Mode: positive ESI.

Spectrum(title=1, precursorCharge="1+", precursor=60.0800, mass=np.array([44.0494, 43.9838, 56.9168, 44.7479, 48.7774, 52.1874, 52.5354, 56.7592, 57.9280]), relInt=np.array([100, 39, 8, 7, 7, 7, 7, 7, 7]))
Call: Ion formula probably C3H10N+. Estimated probability 0.70. tR 120 s. Energy setting: 20.
Candidates for C3H9N [M+H]+, with the chance of each: Isopropylamine, CC(C)N 30%; Trimethylamine, CN(C)C 13%; Ethylmethylamine, CCNC 8%; none of these 49%
Assigned peaks: 44.0494 C2H6N+

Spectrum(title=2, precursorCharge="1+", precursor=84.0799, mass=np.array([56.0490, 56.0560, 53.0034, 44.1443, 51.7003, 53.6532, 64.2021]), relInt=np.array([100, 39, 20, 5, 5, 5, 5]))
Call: Ion C5H10N+, likely [M+H]+ of C5H9N; structure open. Estimated probability 0.83. tR 123 s. Energy setting: 20.
Candidates for C5H9N [M+H]+, with the chance of each: Pentanenitrile, CCCCC#N 21%; 2-Methylbutyronitrile, CCC(C)C#N 6%; 1-methyl-1-azaspiro[2.2]pentane, CN1CC12CC2 3%; none of these 70%
Assigned peaks: 56.0490 C3H6N+

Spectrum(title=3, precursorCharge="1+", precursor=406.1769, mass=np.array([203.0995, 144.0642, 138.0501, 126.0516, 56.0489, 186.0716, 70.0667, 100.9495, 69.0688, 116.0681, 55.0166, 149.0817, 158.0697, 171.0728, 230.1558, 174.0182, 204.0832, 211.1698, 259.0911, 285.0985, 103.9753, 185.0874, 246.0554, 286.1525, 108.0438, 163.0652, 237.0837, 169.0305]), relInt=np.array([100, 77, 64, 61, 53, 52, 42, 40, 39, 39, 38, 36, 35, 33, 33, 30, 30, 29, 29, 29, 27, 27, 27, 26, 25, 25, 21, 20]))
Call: Precursor loses C8H13NO5 to 203.0995. Small ions: 116.0681 C5H10NO2+, 69.0688 C5H9+, 56.0489 C3H6N+, 55.0166 C3H3O+. Candidate ion formulas, none certain: C14H29N3NaO9+ 0.24. tR 121 s. Energy setting: 20.

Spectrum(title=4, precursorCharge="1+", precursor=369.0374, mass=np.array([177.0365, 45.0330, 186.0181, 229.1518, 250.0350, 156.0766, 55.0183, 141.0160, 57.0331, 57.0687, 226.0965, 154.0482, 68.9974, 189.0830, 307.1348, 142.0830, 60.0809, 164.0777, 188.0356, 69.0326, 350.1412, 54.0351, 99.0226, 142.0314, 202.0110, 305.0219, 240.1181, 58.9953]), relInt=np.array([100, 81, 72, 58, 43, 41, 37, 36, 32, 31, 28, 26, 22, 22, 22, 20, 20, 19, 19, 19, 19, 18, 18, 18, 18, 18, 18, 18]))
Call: Precursor loses CH2O2 + H2O to 305.0219. Small ions: 60.0809 C3H10N+, 57.0687 C4H9+, 57.0331 C3H5O+, 55.0183 C3H3O+, 54.0351 C3H4N+, 45.0330 C2H5O+. tR 118 s. Energy setting: 20.

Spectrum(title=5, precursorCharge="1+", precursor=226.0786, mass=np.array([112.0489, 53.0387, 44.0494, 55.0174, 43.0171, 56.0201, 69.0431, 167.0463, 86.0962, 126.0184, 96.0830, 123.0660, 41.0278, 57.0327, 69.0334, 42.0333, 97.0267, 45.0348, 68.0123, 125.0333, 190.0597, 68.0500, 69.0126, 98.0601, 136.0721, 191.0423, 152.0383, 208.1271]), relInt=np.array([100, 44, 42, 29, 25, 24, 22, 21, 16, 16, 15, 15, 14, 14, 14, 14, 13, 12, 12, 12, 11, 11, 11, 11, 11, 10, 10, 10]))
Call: Composition C9H12N3O4+; not identified further. A better scan would help confirm this. Estimated probability 0.95. tR 118 s. Energy setting: 20.
Candidates for C9H11N3O4 [M+H]+, with the chance of each: N=c1ccn2c(n1)OC1C(CO)OC2C1O 9%; N=c1ccn2c(n1)OCC1C(O)C(O)OC12 8%; none of these 83%
Assigned peaks: 191.0423 C9H7N2O3+; 190.0597 C9H8N3O2+; 126.0184 C5H4NO3+; 125.0333 C5H5N2O2+; 112.0489 C4H6N3O+; 98.0601 C5H8NO+; 69.0431 C3H5N2+; 69.0334 C4H5O+; 68.0500 C4H6N+; 68.0123 C3H2NO+; 57.0327 C3H5O+; 55.0174 C3H3O+; 53.0387 C4H5+; 45.0348 C2H5O+; 44.0494 C2H6N+; 43.0171 C2H3O+; 42.0333 C2H4N+

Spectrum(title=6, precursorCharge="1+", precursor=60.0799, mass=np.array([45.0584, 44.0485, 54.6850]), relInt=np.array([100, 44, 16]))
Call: Composition C3H10N+; not identified further. May be an in-source fragment. Estimated probability 0.96. tR 119 s. Energy setting: 20.
Assigned peaks: 44.0485 C2H6N+

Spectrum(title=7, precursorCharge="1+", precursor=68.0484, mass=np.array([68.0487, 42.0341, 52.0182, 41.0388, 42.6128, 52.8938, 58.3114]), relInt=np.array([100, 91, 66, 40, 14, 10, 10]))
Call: Ion formula probably C4H6N+. Estimated probability 0.83. tR 116 s. Energy setting: 20.
Assigned peaks: 68.0487 C4H6N+ precursor; 52.0182 C3H2N+; 42.0341 C2H4N+; 41.0388 C3H5+

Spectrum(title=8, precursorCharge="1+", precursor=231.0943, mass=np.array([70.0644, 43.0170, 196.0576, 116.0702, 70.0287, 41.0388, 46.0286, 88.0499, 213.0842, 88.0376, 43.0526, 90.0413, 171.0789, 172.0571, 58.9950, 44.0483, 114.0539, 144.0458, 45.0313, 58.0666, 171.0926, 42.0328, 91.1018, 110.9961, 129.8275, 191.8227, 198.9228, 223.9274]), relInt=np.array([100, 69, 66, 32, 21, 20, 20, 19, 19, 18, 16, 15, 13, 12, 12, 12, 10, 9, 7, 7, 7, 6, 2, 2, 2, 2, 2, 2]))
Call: Precursor loses H2O to 213.0842, H2O + NH3 to 196.0576. Candidate ion formulas, none certain: C9H15N2O5+ 0.68. The first would be C9H14N2O5 as [M+H]+. Under C9H15N2O5+: fragments: 213.0842 C9H13N2O4+, 196.0576 C9H10NO4+, 116.0702 C5H10NO2+, 114.0539 C5H8NO2+, 88.0376 C3H6NO2+, 70.0644 C4H8N+, 70.0287 C3H4NO+, 58.0666 C3H8N+, 46.0286 CH4NO+, 45.0313 C2H5O+, 44.0483 C2H6N+, 43.0526 C3H7+, 43.0170 C2H3O+, 42.0328 C2H4N+, 41.0388 C3H5+. tR 115 s. Energy setting: 20.

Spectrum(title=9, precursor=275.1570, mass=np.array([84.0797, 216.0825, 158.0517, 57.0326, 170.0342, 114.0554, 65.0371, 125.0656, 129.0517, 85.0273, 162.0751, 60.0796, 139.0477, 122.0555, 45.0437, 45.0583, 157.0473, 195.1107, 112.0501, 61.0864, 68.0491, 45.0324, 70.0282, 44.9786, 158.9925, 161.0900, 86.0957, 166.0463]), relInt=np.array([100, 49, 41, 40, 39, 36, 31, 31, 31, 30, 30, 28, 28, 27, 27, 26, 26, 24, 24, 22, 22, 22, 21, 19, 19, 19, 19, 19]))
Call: Precursor loses C3H9N to 216.0825. Small ions: 114.0554 C5H8NO2+, 86.0957 C5H12N+, 84.0797 C5H10N+, 70.0282 C3H4NO+, 60.0796 C3H10N+, 57.0326 C3H5O+, 45.0324 C2H5O+. tR 123 s. Energy setting: 20.

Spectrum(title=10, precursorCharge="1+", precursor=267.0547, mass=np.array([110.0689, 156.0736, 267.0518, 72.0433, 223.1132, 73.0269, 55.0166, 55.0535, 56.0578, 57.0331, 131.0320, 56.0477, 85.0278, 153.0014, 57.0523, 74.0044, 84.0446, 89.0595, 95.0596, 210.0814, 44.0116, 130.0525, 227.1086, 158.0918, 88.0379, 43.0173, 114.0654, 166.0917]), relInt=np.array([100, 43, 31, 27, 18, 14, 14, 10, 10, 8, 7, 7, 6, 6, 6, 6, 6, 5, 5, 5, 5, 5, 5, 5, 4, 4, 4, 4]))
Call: Composition C9H12N2NaO6+; not identified further. Another ion of the same compound would help confirm this. tR 114 s. Energy setting: 20.

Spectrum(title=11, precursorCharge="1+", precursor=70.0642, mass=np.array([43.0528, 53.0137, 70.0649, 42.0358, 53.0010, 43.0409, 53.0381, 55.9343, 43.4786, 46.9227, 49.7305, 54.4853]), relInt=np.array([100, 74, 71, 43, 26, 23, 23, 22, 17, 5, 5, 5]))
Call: Composition C4H8N+; not identified further. A better scan would help confirm this. tR 124 s. Energy setting: 20.

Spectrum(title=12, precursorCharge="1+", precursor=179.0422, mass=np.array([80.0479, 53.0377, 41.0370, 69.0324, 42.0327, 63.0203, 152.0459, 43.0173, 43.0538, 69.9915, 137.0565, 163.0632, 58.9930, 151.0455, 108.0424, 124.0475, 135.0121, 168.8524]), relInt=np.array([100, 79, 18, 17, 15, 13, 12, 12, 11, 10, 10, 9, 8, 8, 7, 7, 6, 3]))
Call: Ion C8H7N2O3+, likely [M+H]+ of C8H6N2O3; structure open. A better scan would help confirm this. Estimated probability 0.71. tR 113 s. Energy setting: 20.
Candidates for C8H6N2O3 [M+H]+, with the chance of each: 5-(2-furanylmethylidene)imidazolidine-2,4-dione, O=C1NC(=O)C(=Cc2ccco2)N1 9%; 6-methyl-5H-pyrrolo[3,4-c]pyridine-1,3,4-trione, Cc1cc2c(c(=O)[nH]1)C(=O)NC2=O 3%; none of these 88%
Assigned peaks: 108.0424 C6H6NO+; 80.0479 C5H6N+; 69.9915 C2NO2+; 69.0324 C4H5O+; 53.0377 C4H5+; 43.0173 C2H3O+; 42.0327 C2H4N+

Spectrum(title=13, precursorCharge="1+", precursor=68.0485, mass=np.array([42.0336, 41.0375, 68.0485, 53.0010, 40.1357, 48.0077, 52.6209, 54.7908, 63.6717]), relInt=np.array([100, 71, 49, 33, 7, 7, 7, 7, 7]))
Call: Composition C4H6N+; not identified further. A better scan would help confirm this. Estimated probability 0.98. tR 115 s. Energy setting: 20.
Candidates for C4H5N [M+H]+, with the chance of each: Methacrylonitrile, C=C(C)C#N 10%; Pyrrole, c1cc[nH]c1 4%; 3-methylidenecyclopropen-1-amine, C=C1C=C1N 3%; cyclobut-2-en-1-imine, N=C1C=CC1 3%; none of these 80%
Assigned peaks: 68.0485 C4H6N+ precursor; 42.0336 C2H4N+; 41.0375 C3H5+

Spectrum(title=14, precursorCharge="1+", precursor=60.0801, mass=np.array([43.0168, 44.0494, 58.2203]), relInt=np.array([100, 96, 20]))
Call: Composition C3H10N+; not identified further. May be an in-source fragment. Much of the strong signal is not assigned to this ion. tR 118 s. Energy setting: 20.

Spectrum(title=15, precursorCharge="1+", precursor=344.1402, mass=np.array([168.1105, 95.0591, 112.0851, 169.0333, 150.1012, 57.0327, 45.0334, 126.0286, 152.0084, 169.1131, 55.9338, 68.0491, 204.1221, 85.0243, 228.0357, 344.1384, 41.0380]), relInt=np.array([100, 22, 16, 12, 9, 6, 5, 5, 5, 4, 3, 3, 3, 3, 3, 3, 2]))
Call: Precursor loses C6H8O6 to 168.1105. Small ions: 57.0327 C3H5O+, 45.0334 C2H5O+. tR 119 s. Energy setting: 20.

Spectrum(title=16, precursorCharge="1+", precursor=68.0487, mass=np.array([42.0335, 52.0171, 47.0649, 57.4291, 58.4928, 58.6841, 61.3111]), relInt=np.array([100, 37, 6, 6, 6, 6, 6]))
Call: Ion formula probably C4H6N+. Estimated probability 0.64. tR 116 s. Energy setting: 20.
Candidates for C4H5N [M+H]+, with the chance of each: Pyrrole, c1cc[nH]c1 30%; none of these 70%
Assigned peaks: 52.0171 C3H2N+; 42.0335 C2H4N+

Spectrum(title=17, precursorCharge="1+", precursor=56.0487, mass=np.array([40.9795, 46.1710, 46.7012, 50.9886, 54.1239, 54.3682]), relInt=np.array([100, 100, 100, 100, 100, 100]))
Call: Composition C3H6N+; not identified further. May be an in-source fragment. Much of the strong signal is not assigned to this ion. tR 122 s. Energy setting: 20.

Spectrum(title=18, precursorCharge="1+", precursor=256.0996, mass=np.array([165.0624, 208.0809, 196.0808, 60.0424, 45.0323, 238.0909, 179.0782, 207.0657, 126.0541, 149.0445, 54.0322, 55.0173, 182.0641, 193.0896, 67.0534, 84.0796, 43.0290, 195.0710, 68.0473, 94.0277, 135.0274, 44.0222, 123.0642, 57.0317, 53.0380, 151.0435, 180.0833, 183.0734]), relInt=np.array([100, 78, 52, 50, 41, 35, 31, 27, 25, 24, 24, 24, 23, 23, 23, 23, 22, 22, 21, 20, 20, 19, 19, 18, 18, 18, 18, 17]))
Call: [M+H]+ of C9H13N5O4; best candidate, uncertain: 7,8-Dihydroneopterin, N=c1nc(O)c2c([nH]1)NCC(C(O)C(O)CO)=N2. A better scan would help confirm this. Estimated probability 0.51. tR 113 s. Energy setting: 20.
Candidates for C9H13N5O4 [M+H]+, with the chance of each: 7,8-Dihydroneopterin, N=c1nc(O)c2c([nH]1)NCC(C(O)C(O)CO)=N2 51%; Nc1nc2c(c(=O)[nH]1)NCC(C(O)C(O)CO)=N2 5%; none of these 44%
Assigned peaks: 238.0909 C9H12N5O3+; 208.0809 C8H10N5O2+; 196.0808 C7H10N5O2+; 179.0782 C4H11N4O4+; 149.0445 C6H5N4O+; 126.0541 C6H8NO2+; 94.0277 C5H4NO+; 84.0796 C5H10N+; 68.0473 C4H6N+; 67.0534 C5H7+; 55.0173 C3H3O+; 54.0322 C3H4N+; 53.0380 C4H5+; 45.0323 C2H5O+

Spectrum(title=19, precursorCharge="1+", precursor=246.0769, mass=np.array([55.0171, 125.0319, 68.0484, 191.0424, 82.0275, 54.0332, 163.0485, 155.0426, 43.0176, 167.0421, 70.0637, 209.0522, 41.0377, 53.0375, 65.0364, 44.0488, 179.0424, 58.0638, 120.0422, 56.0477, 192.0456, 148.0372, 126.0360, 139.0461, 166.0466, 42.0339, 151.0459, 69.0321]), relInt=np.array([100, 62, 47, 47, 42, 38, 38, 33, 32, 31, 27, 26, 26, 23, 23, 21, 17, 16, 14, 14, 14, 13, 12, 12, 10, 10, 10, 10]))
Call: Small ions: 70.0637 C4H8N+, 58.0638 C3H8N+, 56.0477 C3H6N+, 55.0171 C3H3O+, 54.0332 C3H4N+, 44.0488 C2H6N+, 43.0176 C2H3O+, 42.0339 C2H4N+, 41.0377 C3H5+. tR 121 s. Energy setting: 20.

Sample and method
Organism or sample type: Homo sapiens
Instrument: Bruker TIMS tof MS
Preparation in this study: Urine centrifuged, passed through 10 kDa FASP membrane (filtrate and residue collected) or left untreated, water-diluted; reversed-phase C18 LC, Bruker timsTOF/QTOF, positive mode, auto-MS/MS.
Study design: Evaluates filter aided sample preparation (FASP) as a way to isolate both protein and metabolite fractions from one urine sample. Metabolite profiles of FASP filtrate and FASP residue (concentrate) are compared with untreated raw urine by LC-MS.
Run details: material: urine; extract: untreated raw urine; sample source: Urine; factor: Metabolite peak Area
Project: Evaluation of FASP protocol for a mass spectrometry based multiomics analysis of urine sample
